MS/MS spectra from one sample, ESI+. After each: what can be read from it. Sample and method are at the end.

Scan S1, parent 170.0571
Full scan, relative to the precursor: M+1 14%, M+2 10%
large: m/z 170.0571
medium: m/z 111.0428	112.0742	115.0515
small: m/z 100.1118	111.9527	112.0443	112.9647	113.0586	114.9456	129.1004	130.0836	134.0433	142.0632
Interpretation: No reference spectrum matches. No formula scored well. Precursor loses CO to 142.0632. Small ions: 142.0632 C10H8N+. Observed at 215 s. Collision energy 11.

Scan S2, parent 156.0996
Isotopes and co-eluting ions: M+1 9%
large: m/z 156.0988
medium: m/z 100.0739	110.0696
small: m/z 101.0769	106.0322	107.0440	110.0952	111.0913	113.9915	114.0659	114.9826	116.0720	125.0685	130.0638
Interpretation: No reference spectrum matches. No formula scored well. Small ions: 111.0913 C6H11N2+, 110.0952 C7H12N+, 110.0696 C5H8N3+. Often a marker: 110.0696 (histidine immonium); isomers are possible. Observed at 216 s. Collision energy 10.

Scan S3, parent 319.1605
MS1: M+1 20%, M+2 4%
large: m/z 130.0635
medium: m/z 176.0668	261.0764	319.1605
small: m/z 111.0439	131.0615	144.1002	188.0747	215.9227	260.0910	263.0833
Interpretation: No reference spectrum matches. No formula scored well. Small ions: 111.0439 C6H7O2+. Observed at 217 s. Collision energy 23.

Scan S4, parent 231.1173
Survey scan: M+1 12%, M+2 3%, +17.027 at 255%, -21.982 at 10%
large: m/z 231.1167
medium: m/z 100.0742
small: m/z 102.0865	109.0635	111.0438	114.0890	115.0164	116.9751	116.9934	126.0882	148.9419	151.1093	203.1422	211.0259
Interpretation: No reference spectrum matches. No formula scored well. Small ions: 111.0438 C6H7O2+. Observed at 219 s. Collision energy 16.

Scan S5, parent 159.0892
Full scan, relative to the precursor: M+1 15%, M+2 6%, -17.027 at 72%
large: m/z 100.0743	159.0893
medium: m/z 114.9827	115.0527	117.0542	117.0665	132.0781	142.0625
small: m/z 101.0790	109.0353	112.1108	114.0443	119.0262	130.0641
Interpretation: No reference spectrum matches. No formula scored well. Precursor loses NH3 to 142.0625, HCN to 132.0781. Small ions: 130.0641 C9H8N+, 117.0542 C5H9O3+, 115.0527 C9H7+. Observed at 222 s. Collision energy 10.

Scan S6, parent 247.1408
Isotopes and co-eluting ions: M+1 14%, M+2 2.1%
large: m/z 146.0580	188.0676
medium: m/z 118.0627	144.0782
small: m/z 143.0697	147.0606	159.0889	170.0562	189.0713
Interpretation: Ion formula C14H19N2O2+; adduct and structure open. This scan alone may not settle the call. Much of the strong signal is not assigned to this ion. Observed at 224 s. Collision energy 17.

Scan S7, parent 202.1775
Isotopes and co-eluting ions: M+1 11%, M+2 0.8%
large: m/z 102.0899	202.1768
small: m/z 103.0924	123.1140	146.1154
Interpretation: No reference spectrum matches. Formula candidates: C11H24NO2+ (score 0.43, explains 46%). Observed at 224 s. Collision energy 14.

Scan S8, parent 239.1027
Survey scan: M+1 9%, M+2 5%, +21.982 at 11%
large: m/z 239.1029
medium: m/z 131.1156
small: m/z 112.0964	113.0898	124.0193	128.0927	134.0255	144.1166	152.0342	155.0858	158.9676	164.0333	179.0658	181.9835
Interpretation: Ion formula C8H19N2O4S+; adduct and structure open. This scan alone may not settle the call. Observed at 224 s. Collision energy 17.

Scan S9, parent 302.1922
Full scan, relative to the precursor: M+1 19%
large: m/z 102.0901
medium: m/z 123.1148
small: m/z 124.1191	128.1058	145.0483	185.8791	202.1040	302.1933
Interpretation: C15H28NO5+; most likely C15H27NO5 as [M+H]+. No structure assigned. This scan alone may not settle the call. Observed at 224 s. Collision energy 22.
Peaks:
- 102.0901 C5H12NO+
- 123.1148 C9H15+
- 128.1058 C7H14NO+
- 145.0483 C6H9O4+
- 302.1933 C15H28NO5+ (precursor)
Ranked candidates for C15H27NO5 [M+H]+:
- CC1(C)CC(OC(=O)CCC(=O)O)CC(C)(C)N1CCO (0.39)
- CCON1C(C)(C)CC(OC(=O)CCC(=O)O)CC1(C)C (0.08)
- CC(O)N1C(C)(C)CC(OC(=O)CCC(=O)O)CC1(C)C (0.04)
- something else (0.49)

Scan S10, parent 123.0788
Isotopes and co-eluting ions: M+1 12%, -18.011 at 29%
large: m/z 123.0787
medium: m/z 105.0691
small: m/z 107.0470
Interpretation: Ion formula C8H11O+; adduct and structure open. This scan alone may not settle the call. Observed at 226 s. Collision energy 7.
Peaks:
- 105.0691 C8H9+ (H2O lost)
- 123.0787 C8H11O+ (precursor)

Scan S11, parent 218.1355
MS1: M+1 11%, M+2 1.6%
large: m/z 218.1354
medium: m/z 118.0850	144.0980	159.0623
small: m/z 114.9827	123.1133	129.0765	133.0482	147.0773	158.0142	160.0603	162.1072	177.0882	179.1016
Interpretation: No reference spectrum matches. No formula scored well. Precursor loses C3H9N to 159.0623. Small ions: 118.0850 C5H12NO2+. Observed at 227 s. Collision energy 15.

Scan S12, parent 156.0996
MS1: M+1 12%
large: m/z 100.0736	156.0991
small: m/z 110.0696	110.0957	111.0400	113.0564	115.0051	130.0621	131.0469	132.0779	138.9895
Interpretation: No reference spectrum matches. No formula scored well. Small ions: 110.0957 C7H12N+, 110.0696 C5H8N3+. Observed at 228 s. Collision energy 10.

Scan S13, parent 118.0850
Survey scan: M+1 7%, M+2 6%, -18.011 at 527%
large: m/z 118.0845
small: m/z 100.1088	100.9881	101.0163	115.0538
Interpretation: Tentative composition C5H12NO2+. Observed at 232 s. Collision energy 7.

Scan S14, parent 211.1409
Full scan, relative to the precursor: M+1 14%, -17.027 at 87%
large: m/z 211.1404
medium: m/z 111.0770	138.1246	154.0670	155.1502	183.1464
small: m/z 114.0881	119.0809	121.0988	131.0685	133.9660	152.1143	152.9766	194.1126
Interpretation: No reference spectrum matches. No formula scored well. Precursor loses CO to 183.1464. Observed at 232 s. Collision energy 14.

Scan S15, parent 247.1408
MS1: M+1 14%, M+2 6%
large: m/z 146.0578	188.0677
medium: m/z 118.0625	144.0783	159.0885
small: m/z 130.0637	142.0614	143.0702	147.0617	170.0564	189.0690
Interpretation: Ion formula C14H19N2O2+; adduct and structure open. This scan alone may not settle the call. Much of the strong signal is not assigned to this ion. Observed at 236 s. Collision energy 17.

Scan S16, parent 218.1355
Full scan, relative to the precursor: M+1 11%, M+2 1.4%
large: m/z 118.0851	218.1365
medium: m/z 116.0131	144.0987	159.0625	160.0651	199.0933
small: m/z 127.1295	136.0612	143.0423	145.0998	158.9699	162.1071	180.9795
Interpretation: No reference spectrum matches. No formula scored well. Precursor loses C3H9N to 159.0625. Observed at 236 s. Collision energy 15.

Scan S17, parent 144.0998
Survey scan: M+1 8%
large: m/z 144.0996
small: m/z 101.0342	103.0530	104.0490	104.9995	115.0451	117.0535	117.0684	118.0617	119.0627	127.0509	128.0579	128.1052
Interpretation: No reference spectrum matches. No formula scored well. Observed at 237 s. Collision energy 9.

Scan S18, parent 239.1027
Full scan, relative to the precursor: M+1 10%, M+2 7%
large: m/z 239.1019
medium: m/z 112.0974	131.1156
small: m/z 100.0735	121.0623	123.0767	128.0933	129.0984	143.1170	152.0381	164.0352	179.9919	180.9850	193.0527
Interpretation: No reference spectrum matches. No formula scored well. Observed at 237 s. Collision energy 17.

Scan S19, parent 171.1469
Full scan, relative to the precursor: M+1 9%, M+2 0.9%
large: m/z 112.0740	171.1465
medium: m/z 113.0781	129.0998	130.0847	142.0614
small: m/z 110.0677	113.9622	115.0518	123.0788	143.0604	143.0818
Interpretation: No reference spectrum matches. No formula scored well. Precursor loses C3H6 to 129.0998, C3H9N to 112.0740. Observed at 237 s. Collision energy 11.

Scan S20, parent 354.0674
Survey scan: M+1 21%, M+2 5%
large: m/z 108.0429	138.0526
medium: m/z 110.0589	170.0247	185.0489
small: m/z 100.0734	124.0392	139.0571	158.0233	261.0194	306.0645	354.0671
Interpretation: [M+H]+ of C15H13F2N3O3S, probably 4'-O-Demethyl pantoprazole sulfide, COc1c(CSc2nc3ccc(OC(F)F)cc3[nH]2)[nH]ccc1=O. Observed at 239 s. Collision energy 26.
Peaks:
- 108.0429 C6H6NO+
- 110.0589 C6H8NO+
- 170.0247 C7H8NO2S+ (*SCc1[nH]ccc(=O)c1OC)
- 185.0489 C11H6FN2+
- 306.0645 C14H10F2N3O3+ (CH4S lost)
- 354.0671 C15H14F2N3O3S+ (precursor)
Ranked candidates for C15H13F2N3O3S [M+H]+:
- 4'-O-Demethyl pantoprazole sulfide, COc1c(CSc2nc3ccc(OC(F)F)cc3[nH]2)[nH]ccc1=O (0.86)
- something else (0.14)

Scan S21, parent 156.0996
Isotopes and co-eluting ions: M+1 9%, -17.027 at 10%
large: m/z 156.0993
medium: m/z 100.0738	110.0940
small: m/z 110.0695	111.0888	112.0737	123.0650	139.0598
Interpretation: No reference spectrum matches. No formula scored well. Precursor loses CH2O2 to 110.0940. Small ions: 110.0695 C5H8N3+. Observed at 239 s. Collision energy 10.

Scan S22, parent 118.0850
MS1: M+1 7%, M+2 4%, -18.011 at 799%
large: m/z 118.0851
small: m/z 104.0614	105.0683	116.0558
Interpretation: Tentative composition C5H12NO2+. Observed at 243 s. Collision energy 7.

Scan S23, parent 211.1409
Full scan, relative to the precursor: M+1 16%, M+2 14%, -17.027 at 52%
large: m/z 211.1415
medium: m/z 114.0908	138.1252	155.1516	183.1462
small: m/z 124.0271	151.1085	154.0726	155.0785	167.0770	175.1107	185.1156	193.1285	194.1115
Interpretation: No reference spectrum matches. No formula scored well. Precursor loses CO to 183.1462, C4H8 to 155.0785. Small ions: 114.0908 C6H12NO+. Observed at 244 s. Collision energy 14.

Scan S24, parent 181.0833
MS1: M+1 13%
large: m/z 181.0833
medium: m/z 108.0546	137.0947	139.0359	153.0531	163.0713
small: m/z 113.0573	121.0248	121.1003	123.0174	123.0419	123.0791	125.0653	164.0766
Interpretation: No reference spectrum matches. No formula scored well. Precursor loses C2H4 to 153.0531, C3H6 to 139.0359, CO2 to 137.0947. Small ions: 123.0174 C5H3N2O2+, 121.1003 C9H13+, 108.0546 C5H6N3+. Observed at 245 s. Collision energy 12.

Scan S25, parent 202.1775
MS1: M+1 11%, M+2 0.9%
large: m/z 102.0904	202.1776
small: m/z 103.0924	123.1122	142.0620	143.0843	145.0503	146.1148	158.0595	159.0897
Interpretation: [M+H]+ of C11H23NO2; a weak lead is 4-Hydroxy-1-(2-hydroxyethyl)-2,2,6,6-tetramethylpiperidine, CC1(C)CC(O)CC(C)(C)N1CCO or something close to it. This scan alone may not settle the call. Observed at 247 s. Collision energy 14.
Peaks:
- 102.0904 C5H12NO+
- 202.1776 C11H24NO2+ (precursor)
Ranked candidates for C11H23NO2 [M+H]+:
- 4-Hydroxy-1-(2-hydroxyethyl)-2,2,6,6-tetramethylpiperidine, CC1(C)CC(O)CC(C)(C)N1CCO (0.39)
- something else (0.61)

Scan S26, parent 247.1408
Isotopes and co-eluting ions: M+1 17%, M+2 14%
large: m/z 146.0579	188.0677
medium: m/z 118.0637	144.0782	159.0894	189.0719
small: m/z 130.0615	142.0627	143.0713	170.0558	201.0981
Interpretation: Ion formula C14H19N2O2+; adduct and structure open. This scan alone may not settle the call. Much of the strong signal is not assigned to this ion. Observed at 247 s. Collision energy 17.

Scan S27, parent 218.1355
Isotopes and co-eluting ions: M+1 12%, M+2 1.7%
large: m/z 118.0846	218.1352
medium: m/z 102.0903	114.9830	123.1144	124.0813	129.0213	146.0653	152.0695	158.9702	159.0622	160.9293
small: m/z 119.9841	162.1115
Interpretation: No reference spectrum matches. No formula scored well. Precursor loses C3H9N to 159.0622. Small ions: 162.1115 C7H16NO3+, 118.0846 C5H12NO2+. Observed at 247 s. Collision energy 15.

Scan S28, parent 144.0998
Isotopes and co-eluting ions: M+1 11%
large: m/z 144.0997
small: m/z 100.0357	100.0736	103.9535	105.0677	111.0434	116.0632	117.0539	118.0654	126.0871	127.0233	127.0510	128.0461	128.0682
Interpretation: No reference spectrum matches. No formula scored well. Observed at 248 s. Collision energy 9.

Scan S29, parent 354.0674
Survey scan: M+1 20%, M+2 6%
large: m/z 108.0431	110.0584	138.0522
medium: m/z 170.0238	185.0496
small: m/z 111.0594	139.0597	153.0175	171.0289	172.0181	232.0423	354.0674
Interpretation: [M+H]+ of C15H13F2N3O3S, probably 4'-O-Demethyl pantoprazole sulfide, COc1c(CSc2nc3ccc(OC(F)F)cc3[nH]2)[nH]ccc1=O. Observed at 250 s. Collision energy 26.
Peaks:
- 108.0431 C6H6NO+
- 110.0584 C6H8NO+
- 153.0175 C5H7F2OS+
- 170.0238 C7H5FNO3+
- 232.0423 C9H11FNO3S+
- 354.0674 C15H14F2N3O3S+ (precursor)
Ranked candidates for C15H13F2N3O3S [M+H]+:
- 4'-O-Demethyl pantoprazole sulfide, COc1c(CSc2nc3ccc(OC(F)F)cc3[nH]2)[nH]ccc1=O (0.86)
- something else (0.14)

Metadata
Species: Homo sapiens
Instrument: Agilent 6550 QTOF
Sample metadata: method: RPLC positive mode; material: follicular fluid; sample source: Follicular fluid; fertility status: Control
Study: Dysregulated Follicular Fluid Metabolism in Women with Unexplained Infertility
